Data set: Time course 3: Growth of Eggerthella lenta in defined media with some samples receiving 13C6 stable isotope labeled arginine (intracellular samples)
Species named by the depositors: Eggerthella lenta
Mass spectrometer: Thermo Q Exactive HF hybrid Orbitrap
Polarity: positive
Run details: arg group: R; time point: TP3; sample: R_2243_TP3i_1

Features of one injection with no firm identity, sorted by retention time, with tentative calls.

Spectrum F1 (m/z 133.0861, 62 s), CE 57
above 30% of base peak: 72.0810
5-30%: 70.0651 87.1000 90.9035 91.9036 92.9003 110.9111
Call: C6H13O3+; most likely C6H12O3 as [M+H]+. No structure assigned. Much of the strong signal is not assigned to this ion.

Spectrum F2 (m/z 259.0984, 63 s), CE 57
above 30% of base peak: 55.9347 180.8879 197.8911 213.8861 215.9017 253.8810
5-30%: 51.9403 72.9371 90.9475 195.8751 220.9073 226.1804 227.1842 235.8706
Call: Formula: undetermined. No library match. The spectrum may be mixed.

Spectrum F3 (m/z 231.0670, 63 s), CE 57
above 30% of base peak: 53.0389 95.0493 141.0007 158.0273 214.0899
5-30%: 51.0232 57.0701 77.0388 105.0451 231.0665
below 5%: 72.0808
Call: Small ions: 105.0451 C6H5N2+, 95.0493 C6H7O+, 77.0388 C6H5+, 57.0701 C4H9+, 53.0389 C4H5+, 51.0232 C4H3+. Formula: undetermined. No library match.

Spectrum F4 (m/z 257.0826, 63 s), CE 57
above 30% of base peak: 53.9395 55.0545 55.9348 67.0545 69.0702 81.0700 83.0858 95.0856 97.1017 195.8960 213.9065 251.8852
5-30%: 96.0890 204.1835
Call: Small ions: 95.0856 C7H11+, 83.0858 C6H11+, 81.0700 C6H9+, 69.0702 C5H9+, 67.0545 C5H7+, 55.0545 C4H7+. Formula: undetermined. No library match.

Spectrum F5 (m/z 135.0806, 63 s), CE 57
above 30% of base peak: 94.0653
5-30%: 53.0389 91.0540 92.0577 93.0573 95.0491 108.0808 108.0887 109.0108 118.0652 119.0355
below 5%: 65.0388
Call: C9H11O+; most likely C9H10O as [M+H]+. No structure assigned. Much of the strong signal is not assigned to this ion.

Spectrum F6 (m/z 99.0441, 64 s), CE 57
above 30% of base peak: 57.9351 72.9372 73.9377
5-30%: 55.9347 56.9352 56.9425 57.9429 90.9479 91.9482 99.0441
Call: Reads as inorganic or metal-containing ion. The spectrum may be mixed.

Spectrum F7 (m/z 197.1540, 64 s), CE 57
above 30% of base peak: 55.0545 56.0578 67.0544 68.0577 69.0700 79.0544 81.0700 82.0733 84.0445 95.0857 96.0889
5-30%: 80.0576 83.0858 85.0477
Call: Small ions: 95.0857 C7H11+, 83.0858 C6H11+, 81.0700 C6H9+, 79.0544 C6H7+, 69.0700 C5H9+, 67.0544 C5H7+, 55.0545 C4H7+. Formula: undetermined. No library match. The spectrum may be mixed.

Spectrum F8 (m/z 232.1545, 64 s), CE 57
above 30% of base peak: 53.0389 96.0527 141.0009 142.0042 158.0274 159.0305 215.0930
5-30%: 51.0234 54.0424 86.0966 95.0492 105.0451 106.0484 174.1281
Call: Ion formula probably C11H22NO4+. A better scan would help confirm this. Much of the strong signal is not assigned to this ion.
